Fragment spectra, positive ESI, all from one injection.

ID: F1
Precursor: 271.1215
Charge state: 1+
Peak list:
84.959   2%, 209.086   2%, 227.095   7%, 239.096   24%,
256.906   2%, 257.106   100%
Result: Likely metal adduct ion. Confidence 0.72. RT = 688 s Collision energy 32.

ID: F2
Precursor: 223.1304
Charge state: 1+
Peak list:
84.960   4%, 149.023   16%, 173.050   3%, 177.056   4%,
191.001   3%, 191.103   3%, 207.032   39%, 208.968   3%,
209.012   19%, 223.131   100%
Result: Likely siloxane background ion. Confidence 0.95. RT = 689 s Collision energy 32.

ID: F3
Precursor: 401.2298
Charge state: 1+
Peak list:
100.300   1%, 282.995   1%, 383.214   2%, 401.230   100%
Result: Best ion formula, uncertain: C22H34NaO5+. This scan alone may not settle the call. RT = 689 s Collision energy 32.

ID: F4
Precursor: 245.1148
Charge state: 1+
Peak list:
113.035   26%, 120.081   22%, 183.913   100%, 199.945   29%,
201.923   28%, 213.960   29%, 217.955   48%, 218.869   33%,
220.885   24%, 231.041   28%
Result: Likely inorganic or metal-containing ion. Confidence 0.80. The spectrum may be mixed. RT = 689 s Collision energy 32.

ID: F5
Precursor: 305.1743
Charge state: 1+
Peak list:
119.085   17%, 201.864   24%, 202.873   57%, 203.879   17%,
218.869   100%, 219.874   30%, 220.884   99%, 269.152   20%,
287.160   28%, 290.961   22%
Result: Ion formula C18H25O4+; adduct and structure open. This scan alone may not settle the call. Some main peaks are unassigned, so the spectrum may be mixed. The spectrum may be mixed. RT = 690 s Collision energy 32.

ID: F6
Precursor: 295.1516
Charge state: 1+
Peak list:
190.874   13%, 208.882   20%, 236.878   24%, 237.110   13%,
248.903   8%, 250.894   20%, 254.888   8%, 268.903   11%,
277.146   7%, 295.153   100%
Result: Likely inorganic or metal-containing ion. Confidence 0.80. The spectrum may be mixed. RT = 690 s Collision energy 32.

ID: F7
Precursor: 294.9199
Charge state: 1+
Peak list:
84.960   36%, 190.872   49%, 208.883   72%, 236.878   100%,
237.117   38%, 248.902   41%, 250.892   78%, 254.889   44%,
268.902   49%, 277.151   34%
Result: Likely inorganic or metal-containing ion. Confidence 0.80. The spectrum may be mixed. RT = 691 s Collision energy 32.

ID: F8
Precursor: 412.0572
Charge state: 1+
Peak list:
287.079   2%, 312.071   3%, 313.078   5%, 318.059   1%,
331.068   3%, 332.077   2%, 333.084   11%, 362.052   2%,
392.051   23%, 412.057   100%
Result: Likely Carboxylic acid celecoxib, NS(=O)(=O)c1ccc(-n2nc(C(F)(F)F)cc2-c2ccc(C(=O)O)cc2)cc1 (C17H12F3N3O4S, [M+H]+). Class: Azoles. Confidence 0.82. RT = 691 s Collision energy 32.
Ranked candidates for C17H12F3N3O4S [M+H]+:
  Carboxylic acid celecoxib, NS(=O)(=O)c1ccc(-n2nc(C(F)(F)F)cc2-c2ccc(C(=O)O)cc2)cc1 0.82
  other 0.18
Assigned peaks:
  412.057 precursor
  392.051 C17H12F2N3O4S+
  333.084 C17H12F3N2O2+ from *c1ccc(-n2nc(C(F)(F)F)cc2-c2ccc(C(=O)O)cc2)cc1
  332.077 C17H11F3N2O2+•
  318.059 C16H13FNO3S+
  313.078 C17H11F2N2O2+
  312.071 C17H10F2N2O2+•
  287.079 C16H10F3N2+

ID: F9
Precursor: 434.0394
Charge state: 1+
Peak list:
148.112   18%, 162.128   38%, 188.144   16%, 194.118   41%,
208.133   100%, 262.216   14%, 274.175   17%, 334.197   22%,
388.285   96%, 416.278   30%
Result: Fragments with one fitting formula: 162.128 C11H16N+, 148.112 C10H14N+. The spectrum may be mixed. RT = 691 s Collision energy 32.

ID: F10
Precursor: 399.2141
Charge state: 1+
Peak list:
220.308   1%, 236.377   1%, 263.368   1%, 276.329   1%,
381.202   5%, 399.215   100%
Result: Ion formula C22H32NaO5+; adduct and structure open. This scan alone may not settle the call. RT = 691 s Collision energy 32.

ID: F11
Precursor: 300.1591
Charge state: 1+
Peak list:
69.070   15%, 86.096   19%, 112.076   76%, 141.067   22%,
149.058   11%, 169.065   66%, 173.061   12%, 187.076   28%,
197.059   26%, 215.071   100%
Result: Formula candidates: C18H22NO3+ (score 0.77, explains 48%). Under C18H22NO3+: peaks explained: 215.071 C13H11O3+, 197.059 C13H9O2+, 187.076 C12H11O2+, 169.065 C12H9O+, 112.076 C6H10NO+, 86.096 C5H12N+, 69.070 C5H9+. RT = 691 s Collision energy 32.

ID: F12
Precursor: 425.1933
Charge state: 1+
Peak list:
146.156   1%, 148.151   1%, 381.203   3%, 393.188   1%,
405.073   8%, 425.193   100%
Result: Best ion formula, uncertain: C23H30NaO6+. This scan alone may not settle the call. RT = 691 s Collision energy 32.

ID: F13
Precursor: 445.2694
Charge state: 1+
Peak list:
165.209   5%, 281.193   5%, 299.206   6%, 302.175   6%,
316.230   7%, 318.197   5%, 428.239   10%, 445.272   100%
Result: Best ion formula, uncertain: C25H37N2O5+. This scan alone may not settle the call. RT = 691 s Collision energy 32.

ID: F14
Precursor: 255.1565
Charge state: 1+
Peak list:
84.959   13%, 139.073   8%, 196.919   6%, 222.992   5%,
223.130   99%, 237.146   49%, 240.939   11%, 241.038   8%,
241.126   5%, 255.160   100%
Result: Losses from the precursor: H2O to 237.146, CH4O to 223.130. Formula candidates: C12H24NaO4+ (score 0.15, explains 46%). RT = 692 s Collision energy 32.

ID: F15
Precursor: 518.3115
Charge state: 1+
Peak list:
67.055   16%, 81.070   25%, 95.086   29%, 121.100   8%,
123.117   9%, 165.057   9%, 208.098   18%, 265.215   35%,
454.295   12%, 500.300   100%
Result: Best ion formula, uncertain: C29H44NO7+. Confidence 0.87. RT = 693 s Collision energy 32.
Assigned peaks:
  500.300 C29H42NO6+
  454.295 C28H40NO4+
  208.098 C11H14NO3+
  123.117 C9H15+
  95.086 C7H11+
  81.070 C6H9+
  67.055 C5H7+

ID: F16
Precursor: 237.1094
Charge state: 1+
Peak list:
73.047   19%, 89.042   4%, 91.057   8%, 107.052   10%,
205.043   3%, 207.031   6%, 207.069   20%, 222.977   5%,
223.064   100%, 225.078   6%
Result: Likely siloxane background ion. Confidence 0.95. The spectrum may be mixed. RT = 693 s Collision energy 32.

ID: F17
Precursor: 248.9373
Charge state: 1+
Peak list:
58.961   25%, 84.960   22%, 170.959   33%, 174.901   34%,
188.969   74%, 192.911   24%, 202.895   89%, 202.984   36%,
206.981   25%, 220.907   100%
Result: Likely inorganic or metal-containing ion. Confidence 0.80. The spectrum may be mixed. RT = 693 s Collision energy 32.

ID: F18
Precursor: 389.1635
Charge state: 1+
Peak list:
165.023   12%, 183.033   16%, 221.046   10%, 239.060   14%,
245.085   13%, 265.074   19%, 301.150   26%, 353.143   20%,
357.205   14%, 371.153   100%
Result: Likely metal adduct ion. Confidence 0.59. RT = 694 s Collision energy 32.

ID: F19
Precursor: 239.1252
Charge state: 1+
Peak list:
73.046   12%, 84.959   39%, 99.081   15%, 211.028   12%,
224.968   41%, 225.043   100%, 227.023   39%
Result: Likely siloxane background ion. Confidence 0.95. The spectrum may be mixed. RT = 694 s Collision energy 32.

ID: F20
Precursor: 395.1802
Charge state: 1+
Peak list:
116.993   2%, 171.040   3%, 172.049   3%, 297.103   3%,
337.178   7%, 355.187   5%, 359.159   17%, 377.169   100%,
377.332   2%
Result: Losses from the precursor: H2O to 377.169, 2 H2O to 359.159. Formula candidates: C15H33NaO8P+ (score 0.41, explains 61%). RT = 694 s Collision energy 32.

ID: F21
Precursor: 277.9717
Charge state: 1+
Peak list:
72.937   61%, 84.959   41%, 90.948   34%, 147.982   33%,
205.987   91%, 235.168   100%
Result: Likely inorganic or metal-containing ion. This scan alone may not settle the call. Confidence 0.78. RT = 695 s Collision energy 32.

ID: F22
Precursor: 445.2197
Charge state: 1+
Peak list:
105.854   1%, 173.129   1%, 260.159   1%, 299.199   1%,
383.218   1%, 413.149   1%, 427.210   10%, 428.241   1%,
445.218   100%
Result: Best ion formula, uncertain: C23H34NaO7+. Another ion of the same compound would help confirm this. Confidence 0.62. RT = 696 s Collision energy 32.
Assigned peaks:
  445.218 precursor
  427.210 C23H32NaO6+
  383.218 C22H32NaO4+
  299.199 C18H28NaO2+

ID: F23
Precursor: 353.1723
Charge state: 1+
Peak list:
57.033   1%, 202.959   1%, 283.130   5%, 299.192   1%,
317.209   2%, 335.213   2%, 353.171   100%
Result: Best ion formula, uncertain: C20H26NaO4+. Another ion of the same compound would help confirm this. RT = 696 s Collision energy 32.

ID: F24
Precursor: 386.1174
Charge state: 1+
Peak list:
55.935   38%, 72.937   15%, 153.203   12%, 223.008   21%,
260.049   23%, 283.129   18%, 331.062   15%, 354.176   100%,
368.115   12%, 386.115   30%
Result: Likely iron adduct ion: FeC17H29NO3Cl+. This scan alone may not settle the call. Confidence 0.77. RT = 696 s Collision energy 32.

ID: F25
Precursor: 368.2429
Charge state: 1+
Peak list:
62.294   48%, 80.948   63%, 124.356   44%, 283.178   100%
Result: Ion formula C20H34NO5+; adduct and structure open. This scan alone may not settle the call. RT = 696 s Collision energy 32.

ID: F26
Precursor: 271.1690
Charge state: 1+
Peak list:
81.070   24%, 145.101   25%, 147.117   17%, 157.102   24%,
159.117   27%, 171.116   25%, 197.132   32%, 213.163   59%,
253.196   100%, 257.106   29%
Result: Ion formula C18H23O2+; adduct and structure open. This scan alone may not settle the call. Confidence 0.97. RT = 696 s Collision energy 32.
Assigned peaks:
  213.163 C16H21+
  197.132 C15H17+
  171.116 C13H15+
  159.117 C12H15+
  157.102 C12H13+
  147.117 C11H15+
  145.101 C11H13+
  81.070 C6H9+

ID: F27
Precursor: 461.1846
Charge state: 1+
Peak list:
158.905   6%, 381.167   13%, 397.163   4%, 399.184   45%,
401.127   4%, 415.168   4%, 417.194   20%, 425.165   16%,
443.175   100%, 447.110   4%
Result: Losses from the precursor: H2O to 443.175, 2 H2O to 425.165. RT = 697 s Collision energy 32.

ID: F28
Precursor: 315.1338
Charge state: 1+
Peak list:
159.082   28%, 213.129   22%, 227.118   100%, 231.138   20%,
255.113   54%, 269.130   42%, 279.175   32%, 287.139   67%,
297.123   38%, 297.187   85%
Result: Best ion formula, uncertain: C17H19N2O4+. This scan alone may not settle the call. Confidence 0.81. The spectrum may be mixed. RT = 698 s Collision energy 32.
Assigned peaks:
  297.123 C17H17N2O3+
  287.139 C16H19N2O3+
  255.113 C15H15N2O2+
  231.138 C15H19O2+
  227.118 C14H15N2O+

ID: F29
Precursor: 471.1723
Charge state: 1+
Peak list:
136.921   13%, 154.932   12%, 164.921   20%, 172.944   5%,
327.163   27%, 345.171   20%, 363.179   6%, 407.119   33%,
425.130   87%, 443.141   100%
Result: Losses from the precursor: C2H4 to 443.141, C2H6O to 425.130. RT = 698 s Collision energy 32.

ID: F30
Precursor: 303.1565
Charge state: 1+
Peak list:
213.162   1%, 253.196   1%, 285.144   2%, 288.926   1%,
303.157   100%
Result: Best ion formula, uncertain: C16H24NaO4+. This scan alone may not settle the call. RT = 699 s Collision energy 32.

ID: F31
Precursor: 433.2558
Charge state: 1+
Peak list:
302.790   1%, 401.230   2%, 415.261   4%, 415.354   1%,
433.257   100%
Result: Likely formula C23H38O6 ([M+Na]+, ion C23H38NaO6+). RT = 699 s Collision energy 32.

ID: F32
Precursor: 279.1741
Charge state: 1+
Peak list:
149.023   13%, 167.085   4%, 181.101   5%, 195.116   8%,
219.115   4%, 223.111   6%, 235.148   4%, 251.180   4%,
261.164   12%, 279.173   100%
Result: Ion formula C20H23O+; adduct and structure open. This scan alone may not settle the call. Confidence 0.95. RT = 700 s Collision energy 32.
Assigned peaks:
  279.173 precursor
  261.164 C20H21+
  251.180 C19H23+
  235.148 C18H19+
  223.111 C16H15O+
  195.116 C15H15+
  181.101 C14H13+
  167.085 C13H11+

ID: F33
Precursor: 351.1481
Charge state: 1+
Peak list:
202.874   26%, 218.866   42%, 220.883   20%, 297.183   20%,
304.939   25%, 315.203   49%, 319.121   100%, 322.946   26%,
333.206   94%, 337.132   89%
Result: Losses from the precursor: CH4O to 319.121. The spectrum may be mixed. RT = 701 s Collision energy 32.

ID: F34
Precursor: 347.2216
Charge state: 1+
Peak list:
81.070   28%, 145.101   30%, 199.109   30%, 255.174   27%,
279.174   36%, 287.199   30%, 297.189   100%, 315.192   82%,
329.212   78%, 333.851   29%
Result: Ion formula C21H31O4+; adduct and structure open. Confidence 0.99. RT = 701 s Collision energy 32.
Assigned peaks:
  329.212 C21H29O3+
  279.174 C20H23O+
  255.174 C18H23O+
  145.101 C11H13+
  81.070 C6H9+

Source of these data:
Organism: Homo sapiens
Acquired on: Thermo Q Exactive HF-X Orbitrap
Preparation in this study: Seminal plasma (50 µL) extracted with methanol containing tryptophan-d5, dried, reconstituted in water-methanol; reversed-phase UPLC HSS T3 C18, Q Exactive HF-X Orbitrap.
Clinical group: normal semen quality
Birth outcome: Not-live birth
Material: seminal plasma
This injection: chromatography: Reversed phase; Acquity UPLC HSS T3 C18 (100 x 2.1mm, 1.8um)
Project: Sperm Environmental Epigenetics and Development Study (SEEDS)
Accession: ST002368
